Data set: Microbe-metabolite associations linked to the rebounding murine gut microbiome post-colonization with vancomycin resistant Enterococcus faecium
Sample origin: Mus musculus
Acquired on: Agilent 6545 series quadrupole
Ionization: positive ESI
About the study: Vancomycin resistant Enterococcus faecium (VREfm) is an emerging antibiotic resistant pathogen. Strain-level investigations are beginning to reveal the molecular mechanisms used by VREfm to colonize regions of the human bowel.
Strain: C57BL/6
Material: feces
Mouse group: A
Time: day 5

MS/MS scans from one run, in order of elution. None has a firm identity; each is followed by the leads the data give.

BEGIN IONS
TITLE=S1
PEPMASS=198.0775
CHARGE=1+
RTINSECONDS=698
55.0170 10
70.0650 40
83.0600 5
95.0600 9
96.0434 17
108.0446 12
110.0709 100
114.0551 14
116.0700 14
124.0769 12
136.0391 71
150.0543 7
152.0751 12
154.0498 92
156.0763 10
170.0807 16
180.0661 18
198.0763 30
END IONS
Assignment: Losses from the precursor: H2O to 180.0661, CO to 170.0807, C2H2O3 to 124.0769. By mass alone: 170.0807 C8H12NO3+, 154.0498 C7H8NO3+, 116.0700 C5H10NO2+, 114.0551 C5H8NO2+, 110.0709 C5H8N3+, 108.0446 C6H6NO+, 95.0600 C5H7N2+, 83.0600 C4H7N2+, 70.0650 C4H8N+.

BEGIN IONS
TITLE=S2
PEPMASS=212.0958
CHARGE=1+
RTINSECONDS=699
41.0381 13 C3H5+
44.0488 1
45.0333 4 C2H5O+
46.0646 6 C2H8N+
58.0649 10 C3H8N+
59.0488 8 C3H7O+
72.0806 25 C4H10N+
86.0961 2 C5H12N+
88.0753 4 C4H10NO+
90.0913 35 C4H12NO+
96.0439 1
123.0108 36 C3H7O3S+
130.1221 1
166.0528 1
168.0685 17 C5H14NO3S+
194.0811 1
212.0953 100 precursor
END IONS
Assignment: Ion formula C7H18NO4S+; adduct and structure open. Likely class: Organic sulfonic acids and derivatives.
Ranked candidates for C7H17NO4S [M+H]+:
- 0.30 C[N+](C)(CCO)CCCS(=O)(=O)[O-]
- 0.70 other

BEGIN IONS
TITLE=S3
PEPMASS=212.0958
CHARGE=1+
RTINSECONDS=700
41.0381 45 C3H5+
42.0334 5 C2H4N+
44.0491 15 C2H6N+
45.0331 16 C2H5O+
46.0647 8 C2H8N+
58.0649 100 C3H8N+ dimethyliminium
59.0489 6 C3H7O+
70.0650 5 C4H8N+
72.0804 18 C4H10N+
86.0966 3
88.0754 11 C4H10NO+
90.0913 3
123.0106 3
END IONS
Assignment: [M]+ of C7H18NO4S, probably C[N+](C)(CCO)CCCS(=O)(=O)[O-]. Likely class: Organic sulfonic acids and derivatives.
Ranked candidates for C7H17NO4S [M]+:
- 0.81 C[N+](C)(CCO)CCCS(=O)(=O)[O-]
- 0.19 other

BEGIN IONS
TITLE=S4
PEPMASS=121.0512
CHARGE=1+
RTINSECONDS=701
43.0290 2
52.0179 3 C3H2N+
67.0287 11 C3H3N2+
94.0397 48 C4H4N3+
121.0507 100 precursor
END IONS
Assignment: [M+H]+ of C5H4N4, probably Purine, c1ncc2nc[nH]c2n1.
Ranked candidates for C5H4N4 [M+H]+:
- 0.86 Purine, c1ncc2nc[nH]c2n1
- 0.14 other

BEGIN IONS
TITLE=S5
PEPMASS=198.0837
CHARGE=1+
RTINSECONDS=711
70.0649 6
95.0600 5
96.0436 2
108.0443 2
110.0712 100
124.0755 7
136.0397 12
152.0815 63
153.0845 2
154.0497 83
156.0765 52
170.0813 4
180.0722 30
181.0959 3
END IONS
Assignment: Losses from the precursor: H2O to 180.0722. By mass alone: 124.0755 C7H10NO+, 70.0649 C4H8N+.

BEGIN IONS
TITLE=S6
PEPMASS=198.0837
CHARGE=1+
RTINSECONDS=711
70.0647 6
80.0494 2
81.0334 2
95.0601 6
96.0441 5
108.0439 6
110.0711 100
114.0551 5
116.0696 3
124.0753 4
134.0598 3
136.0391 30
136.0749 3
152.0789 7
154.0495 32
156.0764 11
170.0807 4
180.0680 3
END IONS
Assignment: By mass alone: 156.0764 C6H10N3O2+, 70.0647 C4H8N+.

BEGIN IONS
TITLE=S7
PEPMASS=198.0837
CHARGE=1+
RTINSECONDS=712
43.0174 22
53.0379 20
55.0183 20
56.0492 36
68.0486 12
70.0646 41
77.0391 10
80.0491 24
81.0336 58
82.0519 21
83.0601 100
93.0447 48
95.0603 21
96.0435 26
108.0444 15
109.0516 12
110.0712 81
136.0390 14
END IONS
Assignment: By mass alone: 83.0601 C4H7N2+, 70.0646 C4H8N+, 56.0492 C3H6N+, 43.0174 C2H3O+.

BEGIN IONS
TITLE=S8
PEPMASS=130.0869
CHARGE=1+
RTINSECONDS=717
41.0384 6 C3H5+
42.0336 100 C2H4N+
43.0172 3
44.0494 8 C2H6N+
55.0543 2
56.0487 2
67.0414 3
68.0495 3
82.0651 25 C5H8N+
84.0806 72 C5H10N+
END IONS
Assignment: [M+H]+ of C6H11NO2; best candidate, uncertain: N-Methyl-L-proline, CN1CCCC1C(=O)O.
Ranked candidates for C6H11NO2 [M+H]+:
- 0.54 N-Methyl-L-proline, CN1CCCC1C(=O)O
- 0.46 other

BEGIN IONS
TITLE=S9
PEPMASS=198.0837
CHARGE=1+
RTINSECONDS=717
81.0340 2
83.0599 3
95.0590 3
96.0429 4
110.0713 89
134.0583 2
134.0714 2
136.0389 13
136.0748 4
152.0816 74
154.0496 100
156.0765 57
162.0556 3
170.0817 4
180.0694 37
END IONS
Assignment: No confident match or formula.

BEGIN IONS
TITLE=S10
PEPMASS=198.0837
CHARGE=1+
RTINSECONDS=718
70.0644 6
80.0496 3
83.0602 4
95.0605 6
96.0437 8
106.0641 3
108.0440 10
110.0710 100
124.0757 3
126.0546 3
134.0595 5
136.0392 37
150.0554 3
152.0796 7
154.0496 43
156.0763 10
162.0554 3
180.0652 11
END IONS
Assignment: By mass alone: 156.0763 C6H10N3O2+.

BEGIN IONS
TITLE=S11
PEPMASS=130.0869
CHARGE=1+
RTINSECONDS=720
41.0380 2
42.0333 100 C2H4N+
43.0174 2
44.0492 10 C2H6N+
55.0541 2
56.0490 6 C3H6N+
67.0415 5
69.0568 3
82.0646 29 C5H8N+
84.0804 91 C5H10N+
END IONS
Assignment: [M+H]+ of C6H11NO2; best candidate, uncertain: N-Methyl-L-proline, CN1CCCC1C(=O)O.
Ranked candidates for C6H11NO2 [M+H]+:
- 0.54 N-Methyl-L-proline, CN1CCCC1C(=O)O
- 0.46 other

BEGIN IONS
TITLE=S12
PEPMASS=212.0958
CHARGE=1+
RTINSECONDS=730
41.0381 50 C3H5+
42.0330 5 C2H4N+
44.0490 13 C2H6N+
45.0329 18 C2H5O+
46.0645 7 C2H8N+
57.0569 2
58.0648 100 C3H8N+ dimethyliminium
59.0487 6 C3H7O+
70.0649 6 C4H8N+
72.0805 22 C4H10N+
86.0961 3
88.0755 14 C4H10NO+
123.0108 5 C3H7O3S+
END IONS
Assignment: [M]+ of C7H18NO4S, probably C[N+](C)(CCO)CCCS(=O)(=O)[O-]. Likely class: Organic sulfonic acids and derivatives.
Ranked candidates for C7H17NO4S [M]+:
- 0.81 C[N+](C)(CCO)CCCS(=O)(=O)[O-]
- 0.19 other

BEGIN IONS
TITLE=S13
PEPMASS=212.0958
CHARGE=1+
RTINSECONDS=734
41.0382 51 C3H5+
42.0335 4
44.0491 14 C2H6N+
45.0330 20 C2H5O+
46.0648 10 C2H8N+
56.0491 3
57.0574 2
58.0648 100 C3H8N+ dimethyliminium
59.0487 7 C3H7O+
70.0651 6 C4H8N+
72.0804 20 C4H10N+
88.0756 13 C4H10NO+
122.0602 2
123.0112 4 C3H7O3S+
END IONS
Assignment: [M]+ of C7H18NO4S, probably C[N+](C)(CCO)CCCS(=O)(=O)[O-]. Likely class: Organic sulfonic acids and derivatives.
Ranked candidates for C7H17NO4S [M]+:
- 0.81 C[N+](C)(CCO)CCCS(=O)(=O)[O-]
- 0.19 other

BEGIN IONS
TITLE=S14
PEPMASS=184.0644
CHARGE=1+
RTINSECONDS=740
44.0492 12 C2H6N+
45.0331 51 C2H5O+
45.0570 18
56.0493 4 C3H6N+
58.0649 45 C3H8N+ dimethyliminium
59.0728 13
60.0807 100 C3H10N+ protonated trimethylamine
71.0727 9
86.0959 3
94.0281 2
104.1068 24 C5H14NO+ choline
END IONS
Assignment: [M]+ of C5H14NO4S, probably choline sulfate, C[N+](C)(C)CCOS(=O)(=O)[O-]. Likely class: Organic sulfuric acids and derivatives.
Ranked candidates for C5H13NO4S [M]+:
- 0.83 choline sulfate, C[N+](C)(C)CCOS(=O)(=O)[O-]
- 0.17 other

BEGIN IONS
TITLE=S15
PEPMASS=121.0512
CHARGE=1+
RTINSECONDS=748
52.0178 4 C3H2N+
67.0287 11 C3H3N2+
94.0398 45 C4H4N3+
121.0507 100 precursor
END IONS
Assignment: [M+H]+ of C5H4N4, probably Purine, c1ncc2nc[nH]c2n1.
Ranked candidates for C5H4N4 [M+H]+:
- 0.86 Purine, c1ncc2nc[nH]c2n1
- 0.14 other
